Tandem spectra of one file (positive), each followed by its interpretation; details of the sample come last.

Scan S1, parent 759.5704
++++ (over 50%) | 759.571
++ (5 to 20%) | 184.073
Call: Probably PC 34:2, C42H80NO8P, as [M+H]+. What was isolated is the M+1 isotope of that ion. Estimated probability 0.76. tR 9.4 min.

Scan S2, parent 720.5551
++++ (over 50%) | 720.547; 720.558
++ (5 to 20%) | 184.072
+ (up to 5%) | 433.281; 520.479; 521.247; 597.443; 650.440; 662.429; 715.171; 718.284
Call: Probably PC 31:0, C39H79NO8P, as [M]+. tR 9.5 min.

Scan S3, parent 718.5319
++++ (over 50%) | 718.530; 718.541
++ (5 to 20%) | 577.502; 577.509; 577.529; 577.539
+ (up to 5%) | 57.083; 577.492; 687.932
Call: A weak lead: PE 34:1, C39H76NO8P, [M+H]+. This scan alone may not settle the call. Estimated probability 0.61. tR 11.4 min.

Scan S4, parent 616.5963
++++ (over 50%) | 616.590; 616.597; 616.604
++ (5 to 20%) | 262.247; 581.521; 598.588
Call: Reads as inorganic or metal-containing ion. Estimated probability 0.65. tR 14.4 min.

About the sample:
Species: Homo sapiens
Preparation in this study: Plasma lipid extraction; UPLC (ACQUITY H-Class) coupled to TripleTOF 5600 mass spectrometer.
This injection: material: plasma; clinical group: cervical cancer
Data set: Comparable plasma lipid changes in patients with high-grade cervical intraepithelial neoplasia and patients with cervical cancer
